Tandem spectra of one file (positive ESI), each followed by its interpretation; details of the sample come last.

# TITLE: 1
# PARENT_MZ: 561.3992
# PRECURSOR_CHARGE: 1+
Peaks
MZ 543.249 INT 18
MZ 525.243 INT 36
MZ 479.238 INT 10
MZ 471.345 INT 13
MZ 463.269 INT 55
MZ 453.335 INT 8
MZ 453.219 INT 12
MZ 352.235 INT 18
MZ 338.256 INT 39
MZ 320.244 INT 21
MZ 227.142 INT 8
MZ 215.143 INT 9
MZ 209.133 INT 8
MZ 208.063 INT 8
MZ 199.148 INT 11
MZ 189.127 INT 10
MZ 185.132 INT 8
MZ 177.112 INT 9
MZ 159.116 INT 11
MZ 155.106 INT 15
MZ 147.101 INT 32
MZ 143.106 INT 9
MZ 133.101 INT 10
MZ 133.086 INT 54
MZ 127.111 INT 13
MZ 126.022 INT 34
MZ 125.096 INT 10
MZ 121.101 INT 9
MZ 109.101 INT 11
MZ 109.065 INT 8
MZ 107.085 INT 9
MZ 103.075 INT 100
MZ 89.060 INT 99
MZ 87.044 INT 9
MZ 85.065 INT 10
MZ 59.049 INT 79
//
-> Low-mass fragments fit 159.116 C12H15+, 155.106 C9H15O2+, 147.101 C7H15O3+, 143.106 C8H15O2+, 133.101 C10H13+, 133.086 C6H13O3+, 127.111 C8H15O+, 125.096 C8H13O+, 121.101 C9H13+, 109.101 C8H13+, 109.065 C7H9O+, 107.085 C8H11+, 103.075 C5H11O2+, 89.060 C4H9O2+, 87.044 C4H7O2+, 85.065 C5H9O+, 59.049 C3H7O+. No formula scored well. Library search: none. RT 633 s.

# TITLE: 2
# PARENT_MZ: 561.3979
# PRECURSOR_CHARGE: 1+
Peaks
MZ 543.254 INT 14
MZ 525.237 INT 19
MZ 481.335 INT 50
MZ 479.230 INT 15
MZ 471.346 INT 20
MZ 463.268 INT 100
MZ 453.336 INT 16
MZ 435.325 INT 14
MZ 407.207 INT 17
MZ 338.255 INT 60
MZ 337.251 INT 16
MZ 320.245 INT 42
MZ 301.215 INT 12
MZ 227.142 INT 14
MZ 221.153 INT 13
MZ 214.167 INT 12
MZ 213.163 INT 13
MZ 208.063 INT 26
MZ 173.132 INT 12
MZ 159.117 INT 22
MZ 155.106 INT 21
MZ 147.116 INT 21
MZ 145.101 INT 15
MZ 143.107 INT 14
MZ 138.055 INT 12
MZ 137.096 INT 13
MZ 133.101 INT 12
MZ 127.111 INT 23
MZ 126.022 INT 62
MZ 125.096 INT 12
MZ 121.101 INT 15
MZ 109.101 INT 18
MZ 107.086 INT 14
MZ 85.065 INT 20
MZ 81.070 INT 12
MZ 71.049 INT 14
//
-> Low-mass fragments fit 159.117 C12H15+, 155.106 C9H15O2+, 147.116 C11H15+, 145.101 C11H13+, 143.107 C8H15O2+, 138.055 C7H8NO2+, 137.096 C9H13O+, 133.101 C10H13+, 127.111 C8H15O+, 125.096 C8H13O+, 121.101 C9H13+, 109.101 C8H13+, 107.086 C8H11+, 85.065 C5H9O+, 81.070 C6H9+, 71.049 C4H7O+. No formula scored well. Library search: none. RT 641 s.

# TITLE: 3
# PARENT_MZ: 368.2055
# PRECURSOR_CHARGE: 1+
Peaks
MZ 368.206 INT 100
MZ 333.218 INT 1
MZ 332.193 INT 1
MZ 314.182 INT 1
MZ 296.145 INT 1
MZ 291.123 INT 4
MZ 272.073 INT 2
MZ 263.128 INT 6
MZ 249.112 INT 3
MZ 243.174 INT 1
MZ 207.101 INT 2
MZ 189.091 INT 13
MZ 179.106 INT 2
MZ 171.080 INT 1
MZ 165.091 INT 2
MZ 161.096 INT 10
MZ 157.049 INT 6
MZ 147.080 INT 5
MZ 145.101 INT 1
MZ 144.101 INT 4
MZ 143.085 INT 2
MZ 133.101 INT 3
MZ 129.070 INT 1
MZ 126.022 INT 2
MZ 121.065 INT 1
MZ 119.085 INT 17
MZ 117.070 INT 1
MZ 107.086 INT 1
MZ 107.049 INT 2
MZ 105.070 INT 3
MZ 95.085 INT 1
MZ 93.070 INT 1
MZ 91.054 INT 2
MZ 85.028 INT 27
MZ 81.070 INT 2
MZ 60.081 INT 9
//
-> Likely formula C19H29NO6 ([M+H]+, ion C19H30NO6+). Class: Fatty Acyls. (p = 0.85). RT 643 s.
Peak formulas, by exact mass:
  368.206 = precursor
  291.123 = C16H19O5+ (loss of C3H11NO)
  263.128 = C15H19O4+ (loss of C4H11NO2)
  249.112 = C14H17O4+ (loss of C5H13NO2)
  243.174 = C17H23O+ (loss of C2H7NO5)
  207.101 = C12H15O3+ (loss of C7H15NO3)
  189.091 = C12H13O2+ (loss of C7H17NO4)
  179.106 = C11H15O2+ (loss of C8H15NO4)
  171.080 = C12H11O+ (loss of C7H19NO5)
  165.091 = C10H13O2+
  161.096 = C11H13O+
  157.049 = C7H9O4+
  147.080 = C10H11O+
  144.101 = C7H14NO2+
  143.085 = C11H11+
  133.101 = C10H13+
  129.070 = C10H9+
  121.065 = C8H9O+
  119.085 = C9H11+
  107.049 = C7H7O+
  105.070 = C8H9+
  95.085 = C7H11+
  91.054 = C7H7+
  85.028 = C4H5O2+
  81.070 = C6H9+
  60.081 = C3H10N+

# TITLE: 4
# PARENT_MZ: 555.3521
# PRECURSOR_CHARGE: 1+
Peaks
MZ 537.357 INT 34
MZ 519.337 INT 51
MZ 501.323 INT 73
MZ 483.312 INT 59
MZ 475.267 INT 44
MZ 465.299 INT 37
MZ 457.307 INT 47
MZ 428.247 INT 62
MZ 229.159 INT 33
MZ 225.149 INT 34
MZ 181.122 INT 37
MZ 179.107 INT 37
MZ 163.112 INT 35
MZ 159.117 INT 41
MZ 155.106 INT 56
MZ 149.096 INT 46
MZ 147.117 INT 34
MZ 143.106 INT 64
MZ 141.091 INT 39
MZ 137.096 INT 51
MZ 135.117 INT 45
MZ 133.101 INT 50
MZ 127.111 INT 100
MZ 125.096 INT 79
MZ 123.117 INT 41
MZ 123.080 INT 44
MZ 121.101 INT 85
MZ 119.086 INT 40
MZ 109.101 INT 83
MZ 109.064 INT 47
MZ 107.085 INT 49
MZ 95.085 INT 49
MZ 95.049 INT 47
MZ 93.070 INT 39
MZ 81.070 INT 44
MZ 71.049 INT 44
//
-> Likely formula C30H50O9 ([M+H]+, ion C30H51O9+). Class: Prenol lipids. (p = 0.83). RT 646 s.
Peak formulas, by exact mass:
  475.267 = C27H39O7+ (loss of C3H12O2)
  465.299 = C30H41O4+ (loss of H10O5)
  229.159 = C16H21O+
  225.149 = C13H21O3+
  181.122 = C11H17O2+
  179.107 = C11H15O2+
  163.112 = C11H15O+
  159.117 = C12H15+
  155.106 = C9H15O2+
  149.096 = C10H13O+
  147.117 = C11H15+
  143.106 = C8H15O2+
  141.091 = C8H13O2+
  137.096 = C9H13O+
  135.117 = C10H15+
  133.101 = C10H13+
  127.111 = C8H15O+
  125.096 = C8H13O+
  123.117 = C9H15+
  123.080 = C8H11O+
  121.101 = C9H13+
  119.086 = C9H11+
  109.101 = C8H13+
  109.064 = C7H9O+
  107.085 = C8H11+
  95.085 = C7H11+
  95.049 = C6H7O+
  93.070 = C7H9+
  81.070 = C6H9+
  71.049 = C4H7O+

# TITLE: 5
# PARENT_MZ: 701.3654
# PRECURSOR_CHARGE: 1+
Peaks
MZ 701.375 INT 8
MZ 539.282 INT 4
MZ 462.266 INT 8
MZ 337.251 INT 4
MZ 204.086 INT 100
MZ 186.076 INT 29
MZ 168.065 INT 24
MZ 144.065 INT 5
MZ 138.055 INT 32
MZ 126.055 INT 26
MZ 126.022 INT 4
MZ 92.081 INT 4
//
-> Tentative composition C34H57N2O11S+. Class: Steroids and steroid derivatives. (p = 0.66). RT 647 s.
Peak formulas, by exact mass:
  701.375 = precursor
  539.282 = C32H43O5S+ (loss of C2H14N2O6)
  462.266 = C26H40NO4S+
  204.086 = C8H14NO5+
  186.076 = C8H12NO4+
  168.065 = C8H10NO3+
  144.065 = C6H10NO3+
  138.055 = C7H8NO2+
  126.055 = C6H8NO2+
  126.022 = C2H8NO3S+

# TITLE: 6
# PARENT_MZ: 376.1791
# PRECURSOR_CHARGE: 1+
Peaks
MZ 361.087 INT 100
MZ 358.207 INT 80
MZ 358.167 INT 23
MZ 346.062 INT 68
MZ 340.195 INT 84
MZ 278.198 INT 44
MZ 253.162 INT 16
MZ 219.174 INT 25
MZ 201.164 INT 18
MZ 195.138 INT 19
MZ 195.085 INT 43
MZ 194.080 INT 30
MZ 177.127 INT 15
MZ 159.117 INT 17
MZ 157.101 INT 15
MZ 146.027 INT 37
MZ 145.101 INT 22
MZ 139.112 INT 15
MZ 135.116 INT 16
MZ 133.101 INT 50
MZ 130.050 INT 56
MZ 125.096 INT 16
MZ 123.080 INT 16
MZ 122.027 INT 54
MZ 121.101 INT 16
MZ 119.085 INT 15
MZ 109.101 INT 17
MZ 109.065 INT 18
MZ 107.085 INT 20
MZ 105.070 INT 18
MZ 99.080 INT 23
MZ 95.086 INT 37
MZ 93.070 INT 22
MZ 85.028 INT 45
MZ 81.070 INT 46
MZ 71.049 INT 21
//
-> Low-mass fragments fit 159.117 C12H15+, 157.101 C12H13+, 145.101 C11H13+, 139.112 C9H15O+, 135.116 C10H15+, 133.101 C10H13+, 130.050 C5H8NO3+, 125.096 C8H13O+, 123.080 C8H11O+, 121.101 C9H13+, 119.085 C9H11+, 109.101 C8H13+, 109.065 C7H9O+, 107.085 C8H11+, 105.070 C8H9+, 99.080 C6H11O+, 95.086 C7H11+, 93.070 C7H9+, 85.028 C4H5O2+, 81.070 C6H9+, 71.049 C4H7O+. No formula scored well. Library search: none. RT 647 s.

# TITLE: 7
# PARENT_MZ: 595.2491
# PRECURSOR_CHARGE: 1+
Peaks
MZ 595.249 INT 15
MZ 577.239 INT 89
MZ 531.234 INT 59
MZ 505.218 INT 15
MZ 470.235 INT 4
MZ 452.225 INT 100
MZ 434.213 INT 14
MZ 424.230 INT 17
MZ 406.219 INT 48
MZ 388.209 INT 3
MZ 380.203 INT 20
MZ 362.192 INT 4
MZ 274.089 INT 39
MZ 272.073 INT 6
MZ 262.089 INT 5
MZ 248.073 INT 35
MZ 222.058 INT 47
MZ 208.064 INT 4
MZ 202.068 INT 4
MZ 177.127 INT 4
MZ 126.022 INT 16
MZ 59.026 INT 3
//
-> Mass differences fit H2O to 577.239, CH2O2 + H2O to 531.234. No formula scored well. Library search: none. RT 649 s.

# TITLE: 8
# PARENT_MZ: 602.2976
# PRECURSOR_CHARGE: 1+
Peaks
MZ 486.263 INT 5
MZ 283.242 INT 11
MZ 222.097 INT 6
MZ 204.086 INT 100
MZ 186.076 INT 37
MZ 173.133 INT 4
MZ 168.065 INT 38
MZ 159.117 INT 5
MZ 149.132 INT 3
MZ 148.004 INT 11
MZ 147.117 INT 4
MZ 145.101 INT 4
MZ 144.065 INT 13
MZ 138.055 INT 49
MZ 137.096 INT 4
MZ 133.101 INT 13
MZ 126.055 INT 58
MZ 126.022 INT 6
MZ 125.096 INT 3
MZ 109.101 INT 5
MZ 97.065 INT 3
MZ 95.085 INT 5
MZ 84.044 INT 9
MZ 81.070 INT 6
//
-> Tentative composition C29H48NO10S+. (p = 0.61). RT 650 s.
Peak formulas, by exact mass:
  283.242 = C21H31+
  222.097 = C8H16NO6+
  204.086 = C8H14NO5+
  186.076 = C8H12NO4+
  173.133 = C13H17+
  168.065 = C8H10NO3+
  159.117 = C12H15+
  147.117 = C11H15+
  144.065 = C6H10NO3+
  138.055 = C7H8NO2+
  137.096 = C9H13O+
  133.101 = C10H13+
  126.055 = C6H8NO2+
  126.022 = C2H8NO3S+
  109.101 = C8H13+
  95.085 = C7H11+
  84.044 = C4H6NO+
  81.070 = C6H9+

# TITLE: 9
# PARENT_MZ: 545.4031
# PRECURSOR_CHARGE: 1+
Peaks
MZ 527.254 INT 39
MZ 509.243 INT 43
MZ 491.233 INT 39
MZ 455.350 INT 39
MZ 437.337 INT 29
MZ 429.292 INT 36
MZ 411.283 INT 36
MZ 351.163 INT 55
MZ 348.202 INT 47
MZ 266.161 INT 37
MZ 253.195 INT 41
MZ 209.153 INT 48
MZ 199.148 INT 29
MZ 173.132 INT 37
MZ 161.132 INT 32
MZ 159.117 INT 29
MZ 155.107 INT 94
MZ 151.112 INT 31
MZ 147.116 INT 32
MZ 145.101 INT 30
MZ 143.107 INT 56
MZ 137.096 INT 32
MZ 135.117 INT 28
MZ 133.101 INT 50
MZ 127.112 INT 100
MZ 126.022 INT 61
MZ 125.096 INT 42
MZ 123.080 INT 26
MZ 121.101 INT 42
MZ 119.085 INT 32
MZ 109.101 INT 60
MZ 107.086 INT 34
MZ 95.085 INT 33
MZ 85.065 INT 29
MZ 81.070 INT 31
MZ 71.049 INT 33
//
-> Tentative composition C30H57O8+. (p = 0.59). RT 651 s.
Peak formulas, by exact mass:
  455.350 = C30H47O3+ (loss of H10O5)
  253.195 = C19H25+
  209.153 = C13H21O2+
  199.148 = C15H19+
  173.132 = C13H17+
  161.132 = C12H17+
  159.117 = C12H15+
  155.107 = C9H15O2+
  151.112 = C10H15O+
  147.116 = C11H15+
  145.101 = C11H13+
  143.107 = C8H15O2+
  137.096 = C9H13O+
  135.117 = C10H15+
  133.101 = C10H13+
  127.112 = C8H15O+
  125.096 = C8H13O+
  123.080 = C8H11O+
  121.101 = C9H13+
  119.085 = C9H11+
  109.101 = C8H13+
  107.086 = C8H11+
  95.085 = C7H11+
  85.065 = C5H9O+
  81.070 = C6H9+
  71.049 = C4H7O+

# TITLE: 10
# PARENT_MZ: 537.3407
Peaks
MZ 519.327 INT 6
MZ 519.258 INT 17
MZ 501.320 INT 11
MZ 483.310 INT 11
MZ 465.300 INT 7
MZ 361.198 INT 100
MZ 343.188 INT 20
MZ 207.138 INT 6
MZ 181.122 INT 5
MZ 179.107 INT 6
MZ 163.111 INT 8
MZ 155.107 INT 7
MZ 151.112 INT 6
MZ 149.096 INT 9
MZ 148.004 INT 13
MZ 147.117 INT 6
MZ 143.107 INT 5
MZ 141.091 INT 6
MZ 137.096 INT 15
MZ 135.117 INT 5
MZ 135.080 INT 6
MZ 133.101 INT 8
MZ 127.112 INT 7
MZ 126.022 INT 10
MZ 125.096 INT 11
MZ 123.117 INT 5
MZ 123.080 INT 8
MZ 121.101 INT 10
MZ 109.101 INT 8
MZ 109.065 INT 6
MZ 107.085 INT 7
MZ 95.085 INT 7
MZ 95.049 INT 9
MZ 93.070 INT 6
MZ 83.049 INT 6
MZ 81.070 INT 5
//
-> Tentative composition C30H49O8+. RT 651 s.

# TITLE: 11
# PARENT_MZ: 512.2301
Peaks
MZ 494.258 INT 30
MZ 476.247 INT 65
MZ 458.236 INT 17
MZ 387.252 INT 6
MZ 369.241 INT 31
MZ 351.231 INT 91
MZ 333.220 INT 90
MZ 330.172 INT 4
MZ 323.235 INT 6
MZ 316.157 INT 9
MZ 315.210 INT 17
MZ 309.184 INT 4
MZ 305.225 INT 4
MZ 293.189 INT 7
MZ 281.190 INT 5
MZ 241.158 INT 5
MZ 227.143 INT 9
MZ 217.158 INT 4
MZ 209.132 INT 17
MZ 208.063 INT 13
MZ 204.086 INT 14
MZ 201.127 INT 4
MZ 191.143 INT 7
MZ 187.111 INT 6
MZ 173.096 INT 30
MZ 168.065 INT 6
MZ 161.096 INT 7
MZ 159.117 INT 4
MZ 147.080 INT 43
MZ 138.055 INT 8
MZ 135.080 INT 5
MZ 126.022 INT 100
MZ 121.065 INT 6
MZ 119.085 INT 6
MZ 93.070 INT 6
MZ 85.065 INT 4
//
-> Candidate ion formulas, none certain: C25H38NO8S+ (82% of fragment height). If C25H38NO8S+: main product ions: 387.252 C24H35O4+, 369.241 C24H33O3+, 351.231 C24H31O2+, 333.220 C24H29O+, 323.235 C23H31O+, 316.157 C15H26NO4S+, 315.210 C24H27+, 293.189 C21H25O+, 281.190 C20H25O+, 241.158 C17H21O+, 227.143 C16H19O+, 209.132 C16H17+, 208.063 C7H14NO4S+, 204.086 C8H14NO5+, 201.127 C14H17O+, 191.143 C13H19O+, 187.111 C13H15O+, 173.096 C12H13O+, 168.065 C8H10NO3+, 161.096 C11H13O+, 159.117 C12H15+, 147.080 C10H11O+, 135.080 C9H11O+, 121.065 C8H9O+, 119.085 C9H11+, 93.070 C7H9+, 85.065 C5H9O+. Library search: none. RT 651 s.

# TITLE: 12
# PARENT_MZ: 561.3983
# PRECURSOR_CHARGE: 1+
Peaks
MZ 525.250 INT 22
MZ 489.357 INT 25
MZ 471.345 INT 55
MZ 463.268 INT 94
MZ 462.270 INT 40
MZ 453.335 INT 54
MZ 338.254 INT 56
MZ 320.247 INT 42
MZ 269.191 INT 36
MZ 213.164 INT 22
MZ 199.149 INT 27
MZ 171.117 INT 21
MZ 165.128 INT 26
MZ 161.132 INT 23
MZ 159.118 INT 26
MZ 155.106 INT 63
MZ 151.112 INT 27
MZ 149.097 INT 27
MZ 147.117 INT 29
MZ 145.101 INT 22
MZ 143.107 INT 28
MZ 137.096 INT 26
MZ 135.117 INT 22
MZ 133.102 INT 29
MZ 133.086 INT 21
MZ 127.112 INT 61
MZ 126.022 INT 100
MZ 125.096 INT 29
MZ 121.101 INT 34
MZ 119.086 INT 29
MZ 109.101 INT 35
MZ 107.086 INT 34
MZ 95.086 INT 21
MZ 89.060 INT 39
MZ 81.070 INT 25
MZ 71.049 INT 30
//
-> Low-mass fragments fit 171.117 C13H15+, 165.128 C11H17O+, 161.132 C12H17+, 155.106 C9H15O2+, 147.117 C11H15+, 145.101 C11H13+, 143.107 C8H15O2+, 137.096 C9H13O+, 133.102 C10H13+, 133.086 C6H13O3+, 127.112 C8H15O+, 125.096 C8H13O+, 121.101 C9H13+, 119.086 C9H11+, 109.101 C8H13+, 107.086 C8H11+, 95.086 C7H11+, 89.060 C4H9O2+, 81.070 C6H9+, 71.049 C4H7O+. No formula scored well. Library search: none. RT 652 s.

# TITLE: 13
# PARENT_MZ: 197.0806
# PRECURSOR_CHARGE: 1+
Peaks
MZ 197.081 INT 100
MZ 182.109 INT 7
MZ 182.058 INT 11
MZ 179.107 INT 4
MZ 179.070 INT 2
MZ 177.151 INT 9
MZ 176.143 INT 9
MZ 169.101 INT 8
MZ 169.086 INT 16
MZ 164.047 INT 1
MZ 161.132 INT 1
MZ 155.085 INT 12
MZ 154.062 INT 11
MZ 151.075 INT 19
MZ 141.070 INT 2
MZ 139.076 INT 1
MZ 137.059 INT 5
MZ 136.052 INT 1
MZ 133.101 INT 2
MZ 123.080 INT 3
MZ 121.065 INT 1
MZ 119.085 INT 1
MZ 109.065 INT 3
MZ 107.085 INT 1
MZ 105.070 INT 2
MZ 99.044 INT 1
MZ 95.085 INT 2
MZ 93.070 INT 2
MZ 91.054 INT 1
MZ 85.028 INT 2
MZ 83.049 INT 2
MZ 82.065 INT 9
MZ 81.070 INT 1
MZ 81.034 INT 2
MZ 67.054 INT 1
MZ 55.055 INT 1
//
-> Tentatively Cantharidin, CC12C(=O)OC(=O)C1(C)C1CCC2O1 (C10H12O4, [M+H]+). (p = 0.58). RT 653 s.
Peak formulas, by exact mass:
  197.081 = precursor
  182.058 = C9H10O4+•
  179.070 = C10H11O3+ (loss of H2O)
  169.086 = C9H13O3+ (loss of CO)
  154.062 = C8H10O3+•
  151.075 = C9H11O2+ (loss of CH2O2)
  139.076 = C8H11O2+ (loss of C2H2O2)
  137.059 = C8H9O2+ (loss of C2H4O2)
  123.080 = C8H11O+ (loss of C2H2O3)
  121.065 = C8H9O+ (loss of C2H4O3)
  119.085 = C9H11+ (loss of CH2O4)
  109.065 = C7H9O+ (loss of C3H4O3)
  107.085 = C8H11+ (loss of C2H2O4)
  105.070 = C8H9+ (loss of C2H4O4)
  99.044 = C5H7O2+ (loss of C5H6O2)
  95.085 = C7H11+ (loss of C3H2O4)
  93.070 = C7H9+ (loss of C3H4O4)
  91.054 = C7H7+ (loss of C3H6O4)
  85.028 = C4H5O2+ (loss of C6H8O2)
  83.049 = C5H7O+ (loss of C5H6O3)
  81.070 = C6H9+ (loss of C4H4O4)
  81.034 = C5H5O+ (loss of C5H8O3)
  67.054 = C5H7+ (loss of C5H6O4)
  55.055 = C4H7+ (loss of C6H6O4)
Ranked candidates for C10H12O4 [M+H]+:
  Cantharidin, CC12C(=O)OC(=O)C1(C)C1CCC2O1: 0.58
  3,7-dimethyl-2,9-dioxatricyclo[5.3.0.01,3]decane-4,8-dione, CC12CCC(=O)C3(C)OC13COC2=O: 0.21
  2-methyl-4-(2-methyl-5-oxooxolan-3-yl)-2H-furan-5-one, CC1C=C(C2CC(=O)OC2C)C(=O)O1: 0.03
  something else: 0.18

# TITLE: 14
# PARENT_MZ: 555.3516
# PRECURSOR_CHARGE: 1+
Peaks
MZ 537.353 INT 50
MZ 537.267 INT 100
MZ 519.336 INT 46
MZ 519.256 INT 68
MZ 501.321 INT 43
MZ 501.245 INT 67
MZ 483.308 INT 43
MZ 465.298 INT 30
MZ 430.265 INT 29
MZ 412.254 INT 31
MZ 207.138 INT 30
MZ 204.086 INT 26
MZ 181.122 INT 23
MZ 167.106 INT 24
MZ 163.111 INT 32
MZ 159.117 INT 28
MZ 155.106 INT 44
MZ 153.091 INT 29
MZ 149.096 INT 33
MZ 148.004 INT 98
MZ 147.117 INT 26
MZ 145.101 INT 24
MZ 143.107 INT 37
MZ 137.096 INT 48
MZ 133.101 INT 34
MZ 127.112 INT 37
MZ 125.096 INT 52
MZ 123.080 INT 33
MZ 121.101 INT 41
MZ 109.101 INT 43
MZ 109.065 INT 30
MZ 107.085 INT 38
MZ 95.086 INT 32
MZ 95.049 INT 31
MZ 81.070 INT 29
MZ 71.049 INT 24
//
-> Likely formula C30H50O9 ([M+H]+, ion C30H51O9+). Class: Prenol lipids. A better scan would help confirm this. (p = 0.78). RT 658 s.
Peak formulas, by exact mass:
  501.321 = C30H45O6+ (loss of 3 H2O)
  483.308 = C30H43O5+ (loss of H8O4)
  465.298 = C30H41O4+ (loss of H10O5)
  207.138 = C13H19O2+
  181.122 = C11H17O2+
  167.106 = C10H15O2+
  163.111 = C11H15O+
  159.117 = C12H15+
  155.106 = C9H15O2+
  153.091 = C9H13O2+
  149.096 = C10H13O+
  147.117 = C11H15+
  145.101 = C11H13+
  143.107 = C8H15O2+
  137.096 = C9H13O+
  133.101 = C10H13+
  127.112 = C8H15O+
  125.096 = C8H13O+
  123.080 = C8H11O+
  121.101 = C9H13+
  109.101 = C8H13+
  109.065 = C7H9O+
  107.085 = C8H11+
  95.086 = C7H11+
  95.049 = C6H7O+
  81.070 = C6H9+
  71.049 = C4H7O+

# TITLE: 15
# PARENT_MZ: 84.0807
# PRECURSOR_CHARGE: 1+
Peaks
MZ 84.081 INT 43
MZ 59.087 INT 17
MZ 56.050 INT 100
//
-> Tentative composition C5H10N+. (p = 0.51). RT 663 s.
Peak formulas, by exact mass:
  84.081 = precursor
  56.050 = C3H6N+ (loss of C2H4)

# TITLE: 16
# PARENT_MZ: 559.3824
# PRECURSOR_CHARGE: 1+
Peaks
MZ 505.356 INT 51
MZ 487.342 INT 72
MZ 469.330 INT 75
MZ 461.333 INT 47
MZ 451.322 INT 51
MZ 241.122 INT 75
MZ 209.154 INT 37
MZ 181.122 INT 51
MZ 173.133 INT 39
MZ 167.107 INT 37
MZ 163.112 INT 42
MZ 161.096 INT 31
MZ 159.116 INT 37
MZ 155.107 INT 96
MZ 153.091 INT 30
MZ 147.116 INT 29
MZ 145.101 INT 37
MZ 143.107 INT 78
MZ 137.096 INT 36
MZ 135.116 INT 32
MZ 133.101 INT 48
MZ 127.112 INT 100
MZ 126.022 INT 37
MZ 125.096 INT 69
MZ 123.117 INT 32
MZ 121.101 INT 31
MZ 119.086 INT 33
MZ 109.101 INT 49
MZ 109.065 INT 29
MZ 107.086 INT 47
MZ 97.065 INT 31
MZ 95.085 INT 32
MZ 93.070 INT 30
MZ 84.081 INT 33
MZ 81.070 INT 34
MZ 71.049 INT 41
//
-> Low-mass fragments fit 173.133 C13H17+, 167.107 C10H15O2+, 163.112 C11H15O+, 159.116 C12H15+, 155.107 C9H15O2+, 147.116 C11H15+, 145.101 C11H13+, 143.107 C8H15O2+, 137.096 C9H13O+, 135.116 C10H15+, 133.101 C10H13+, 127.112 C8H15O+, 125.096 C8H13O+, 123.117 C9H15+, 121.101 C9H13+, 119.086 C9H11+, 109.101 C8H13+, 109.065 C7H9O+, 107.086 C8H11+, 97.065 C6H9O+, 95.085 C7H11+, 93.070 C7H9+, 84.081 C5H10N+, 81.070 C6H9+, 71.049 C4H7O+. No formula scored well. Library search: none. RT 664 s.

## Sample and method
Source: Homo sapiens
Run details: method: LC-MS/MS positive, data-dependent MS2 setting IE2; material: meconium
Title: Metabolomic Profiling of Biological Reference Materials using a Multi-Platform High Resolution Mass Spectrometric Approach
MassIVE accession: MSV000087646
